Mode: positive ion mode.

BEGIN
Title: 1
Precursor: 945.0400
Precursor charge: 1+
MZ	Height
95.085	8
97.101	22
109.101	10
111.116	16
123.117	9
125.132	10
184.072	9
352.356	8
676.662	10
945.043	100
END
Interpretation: Low-mass fragments fit 125.132 C9H17+, 123.117 C9H15+, 111.116 C8H15+, 109.101 C8H13+, 97.101 C7H13+, 95.085 C7H11+. Formula: undetermined. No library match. RT = 74.6 min

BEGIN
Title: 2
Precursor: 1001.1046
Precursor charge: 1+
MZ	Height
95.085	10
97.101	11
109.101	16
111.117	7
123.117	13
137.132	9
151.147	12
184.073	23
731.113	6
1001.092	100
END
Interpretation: Low-mass fragments fit 151.147 C11H19+, 137.132 C10H17+, 123.117 C9H15+, 111.117 C8H15+, 109.101 C8H13+, 97.101 C7H13+, 95.085 C7H11+. Formula: undetermined. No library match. RT = 75.4 min

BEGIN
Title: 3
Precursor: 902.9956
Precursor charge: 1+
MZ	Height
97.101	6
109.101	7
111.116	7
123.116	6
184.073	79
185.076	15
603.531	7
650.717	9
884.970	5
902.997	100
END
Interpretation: Low-mass fragments fit 123.116 C9H15+, 111.116 C8H15+, 109.101 C8H13+, 97.101 C7H13+. Formula: undetermined. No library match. RT = 74.0 min

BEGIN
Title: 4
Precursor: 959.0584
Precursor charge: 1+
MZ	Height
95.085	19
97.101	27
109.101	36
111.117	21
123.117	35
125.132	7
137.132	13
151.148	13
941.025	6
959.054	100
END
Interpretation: Low-mass fragments fit 151.148 C11H19+, 137.132 C10H17+, 125.132 C9H17+, 123.117 C9H15+, 111.117 C8H15+, 109.101 C8H13+, 97.101 C7H13+, 95.085 C7H11+. Formula: undetermined. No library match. RT = 74.8 min

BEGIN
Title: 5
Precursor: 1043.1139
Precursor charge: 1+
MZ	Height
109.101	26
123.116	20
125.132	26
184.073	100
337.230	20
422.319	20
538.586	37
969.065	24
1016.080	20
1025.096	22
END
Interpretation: Low-mass fragments fit 125.132 C9H17+, 123.116 C9H15+, 109.101 C8H13+. Formula: undetermined. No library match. RT = 75.0 min

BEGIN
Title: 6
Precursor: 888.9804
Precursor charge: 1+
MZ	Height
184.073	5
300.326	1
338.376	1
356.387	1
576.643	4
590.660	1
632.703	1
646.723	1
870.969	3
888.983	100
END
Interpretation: Losses from the precursor: H2O to 870.969. Formula: undetermined. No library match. RT = 74.5 min

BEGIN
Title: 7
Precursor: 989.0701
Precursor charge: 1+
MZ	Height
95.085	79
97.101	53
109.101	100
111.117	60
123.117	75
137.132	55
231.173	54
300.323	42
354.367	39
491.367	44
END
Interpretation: Best ion formula, uncertain: C67H138NO2+. (p = 0.51). RT = 74.7 min.
Annotated peaks: 95.085 C7H11+ | 97.101 C7H13+ | 109.101 C8H13+ | 111.117 C8H15+ | 123.117 C9H15+ | 137.132 C10H17+

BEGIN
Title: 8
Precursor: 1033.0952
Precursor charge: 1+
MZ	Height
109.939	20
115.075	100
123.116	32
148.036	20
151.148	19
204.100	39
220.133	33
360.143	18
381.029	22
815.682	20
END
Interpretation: Low-mass fragments fit 151.148 C11H19+, 123.116 C9H15+. Formula: undetermined. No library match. RT = 74.1 min

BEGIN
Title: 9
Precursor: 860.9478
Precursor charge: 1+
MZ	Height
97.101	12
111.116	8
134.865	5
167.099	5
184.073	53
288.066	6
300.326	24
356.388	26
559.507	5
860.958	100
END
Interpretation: Low-mass fragments fit 111.116 C8H15+, 97.101 C7H13+. Formula: undetermined. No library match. RT = 74.5 min

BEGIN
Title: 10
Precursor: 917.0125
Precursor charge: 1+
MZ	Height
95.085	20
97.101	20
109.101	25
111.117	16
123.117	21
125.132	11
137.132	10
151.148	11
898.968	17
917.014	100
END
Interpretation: Low-mass fragments fit 151.148 C11H19+, 137.132 C10H17+, 125.132 C9H17+, 123.117 C9H15+, 111.117 C8H15+, 109.101 C8H13+, 97.101 C7H13+, 95.085 C7H11+. Formula: undetermined. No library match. RT = 74.3 min

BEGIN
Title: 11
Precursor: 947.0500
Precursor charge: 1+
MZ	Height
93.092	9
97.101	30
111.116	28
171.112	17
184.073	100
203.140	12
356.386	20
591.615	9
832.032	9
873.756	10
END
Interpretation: Low-mass fragments fit 111.116 C8H15+, 97.101 C7H13+. Formula: undetermined. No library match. RT = 74.8 min

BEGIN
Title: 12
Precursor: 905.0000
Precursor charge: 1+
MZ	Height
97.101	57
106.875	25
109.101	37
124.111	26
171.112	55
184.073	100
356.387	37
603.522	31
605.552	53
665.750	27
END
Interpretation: Low-mass fragments fit 124.111 C8H14N+, 109.101 C8H13+, 97.101 C7H13+. Formula: undetermined. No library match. RT = 74.2 min

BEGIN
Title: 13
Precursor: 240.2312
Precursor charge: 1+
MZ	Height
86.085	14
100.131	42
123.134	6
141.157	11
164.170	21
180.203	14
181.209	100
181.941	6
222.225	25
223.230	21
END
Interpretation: Best ion formula, uncertain: C15H30NO+. Some main peaks are unassigned, so the spectrum may be mixed. RT = 75.2 min

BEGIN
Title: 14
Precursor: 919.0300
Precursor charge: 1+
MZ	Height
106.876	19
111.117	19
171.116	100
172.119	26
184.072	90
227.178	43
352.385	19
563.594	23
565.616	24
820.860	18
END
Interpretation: Low-mass fragments fit 171.116 C13H15+, 111.117 C8H15+. Formula: undetermined. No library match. RT = 74.5 min

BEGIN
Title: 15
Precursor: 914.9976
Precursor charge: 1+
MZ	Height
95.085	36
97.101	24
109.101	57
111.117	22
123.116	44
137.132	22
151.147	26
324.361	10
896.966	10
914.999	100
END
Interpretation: Low-mass fragments fit 151.147 C11H19+, 137.132 C10H17+, 123.116 C9H15+, 111.117 C8H15+, 109.101 C8H13+, 97.101 C7H13+, 95.085 C7H11+. Formula: undetermined. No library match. RT = 74.2 min

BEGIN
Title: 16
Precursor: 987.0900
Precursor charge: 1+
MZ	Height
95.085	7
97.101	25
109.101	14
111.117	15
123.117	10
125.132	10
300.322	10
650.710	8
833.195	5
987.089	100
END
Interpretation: Low-mass fragments fit 125.132 C9H17+, 123.117 C9H15+, 111.117 C8H15+, 109.101 C8H13+, 97.101 C7H13+, 95.085 C7H11+. Formula: undetermined. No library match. RT = 75.1 min

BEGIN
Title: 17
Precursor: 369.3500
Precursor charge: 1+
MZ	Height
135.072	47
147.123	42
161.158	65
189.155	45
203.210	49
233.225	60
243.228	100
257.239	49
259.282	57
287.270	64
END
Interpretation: The ion is C27H45+. This scan alone may not settle the call. Some main peaks are unassigned, so the spectrum may be mixed. RT = 74.9 min

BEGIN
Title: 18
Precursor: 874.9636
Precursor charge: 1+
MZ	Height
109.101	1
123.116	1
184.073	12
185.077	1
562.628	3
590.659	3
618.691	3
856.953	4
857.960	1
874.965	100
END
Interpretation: Losses from the precursor: H2O to 856.953. Low-mass fragments fit 123.116 C9H15+, 109.101 C8H13+. Formula: undetermined. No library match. RT = 73.8 min

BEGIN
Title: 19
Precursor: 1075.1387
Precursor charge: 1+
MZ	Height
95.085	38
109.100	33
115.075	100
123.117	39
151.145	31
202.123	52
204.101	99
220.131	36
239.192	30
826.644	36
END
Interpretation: Low-mass fragments fit 123.117 C9H15+, 109.100 C8H13+, 95.085 C7H11+. Formula: undetermined. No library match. RT = 74.6 min

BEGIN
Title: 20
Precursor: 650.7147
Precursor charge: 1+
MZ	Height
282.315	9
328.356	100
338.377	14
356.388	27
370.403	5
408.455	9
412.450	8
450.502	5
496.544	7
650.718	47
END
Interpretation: Best ion formula, uncertain: C44H92NO+. (p = 0.68). RT = 74.1 min.
Annotated peaks: 282.315 C19H40N+ | 328.356 C21H46NO+ | 338.377 C23H48N+ | 356.388 C23H50NO+ | 370.403 C24H52NO+ | 408.455 C28H58N+ | 412.450 C27H58NO+ | 450.502 C31H64N+ | 496.544 C33H70NO+ (C11H22 lost) | 650.718 precursor

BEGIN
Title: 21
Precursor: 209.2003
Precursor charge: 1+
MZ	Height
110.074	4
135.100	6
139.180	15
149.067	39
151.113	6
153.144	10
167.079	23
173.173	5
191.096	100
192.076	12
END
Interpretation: The ion is C13H25N2+. This scan alone may not settle the call. Some main peaks are unassigned, so the spectrum may be mixed. RT = 75.3 min

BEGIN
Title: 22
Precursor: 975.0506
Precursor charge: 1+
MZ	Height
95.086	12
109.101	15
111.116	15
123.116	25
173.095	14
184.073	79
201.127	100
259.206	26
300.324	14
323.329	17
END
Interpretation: Low-mass fragments fit 123.116 C9H15+, 111.116 C8H15+, 109.101 C8H13+, 95.086 C7H11+. Formula: undetermined. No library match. RT = 74.8 min

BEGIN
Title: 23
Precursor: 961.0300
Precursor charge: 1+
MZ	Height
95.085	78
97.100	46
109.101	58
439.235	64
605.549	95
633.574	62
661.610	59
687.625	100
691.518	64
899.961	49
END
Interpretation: Low-mass fragments fit 109.101 C8H13+, 97.100 C7H13+, 95.085 C7H11+. Formula: undetermined. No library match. RT = 73.8 min

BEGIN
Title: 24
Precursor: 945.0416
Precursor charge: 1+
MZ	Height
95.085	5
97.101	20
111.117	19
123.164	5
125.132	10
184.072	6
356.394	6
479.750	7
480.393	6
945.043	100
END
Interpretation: Low-mass fragments fit 125.132 C9H17+, 111.117 C8H15+, 97.101 C7H13+, 95.085 C7H11+. Formula: undetermined. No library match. RT = 75.5 min

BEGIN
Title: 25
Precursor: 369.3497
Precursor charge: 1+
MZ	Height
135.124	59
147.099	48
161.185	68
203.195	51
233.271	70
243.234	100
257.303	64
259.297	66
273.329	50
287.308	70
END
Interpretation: The ion is C27H45+. This scan alone may not settle the call. Some main peaks are unassigned, so the spectrum may be mixed. RT = 73.8 min

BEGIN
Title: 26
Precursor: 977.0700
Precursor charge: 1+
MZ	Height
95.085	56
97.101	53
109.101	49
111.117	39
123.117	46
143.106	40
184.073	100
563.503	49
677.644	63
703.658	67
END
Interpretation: Low-mass fragments fit 123.117 C9H15+, 111.117 C8H15+, 109.101 C8H13+, 97.101 C7H13+, 95.085 C7H11+. Formula: undetermined. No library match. RT = 73.7 min

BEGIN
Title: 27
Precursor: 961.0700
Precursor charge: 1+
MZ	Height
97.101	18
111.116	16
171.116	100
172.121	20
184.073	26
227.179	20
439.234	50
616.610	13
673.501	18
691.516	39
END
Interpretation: Low-mass fragments fit 171.116 C13H15+, 111.116 C8H15+, 97.101 C7H13+. Formula: undetermined. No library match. RT = 75.0 min

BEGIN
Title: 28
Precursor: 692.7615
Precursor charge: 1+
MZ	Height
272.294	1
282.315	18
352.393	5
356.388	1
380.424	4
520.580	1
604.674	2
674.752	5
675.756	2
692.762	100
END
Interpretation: Reads as inorganic or metal-containing ion. This scan alone may not settle the call. (p = 0.75). RT = 74.4 min

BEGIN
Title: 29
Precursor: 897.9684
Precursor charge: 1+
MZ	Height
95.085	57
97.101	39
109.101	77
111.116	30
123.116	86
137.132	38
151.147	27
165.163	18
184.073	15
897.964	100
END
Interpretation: Low-mass fragments fit 165.163 C12H21+, 151.147 C11H19+, 137.132 C10H17+, 123.116 C9H15+, 111.116 C8H15+, 109.101 C8H13+, 97.101 C7H13+, 95.085 C7H11+. Formula: undetermined. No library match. RT = 74.6 min

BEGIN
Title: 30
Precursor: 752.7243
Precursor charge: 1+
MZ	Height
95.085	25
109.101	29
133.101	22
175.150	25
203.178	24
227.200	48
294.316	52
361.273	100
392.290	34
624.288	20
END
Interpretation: Best ion formula, uncertain: C51H94NO2+. RT = 74.9 min

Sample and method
Sample origin: Homo sapiens
Acquired on: LTQ Orbitrap Velos
Study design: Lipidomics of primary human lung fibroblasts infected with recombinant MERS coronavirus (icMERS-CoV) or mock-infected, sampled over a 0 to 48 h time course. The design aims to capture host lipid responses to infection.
Sample: treatment: mock infection (control); method: lipidomics LC-MS/MS, HSST3 column, positive mode; material: primary lung fibroblasts; time: 36 h
Study: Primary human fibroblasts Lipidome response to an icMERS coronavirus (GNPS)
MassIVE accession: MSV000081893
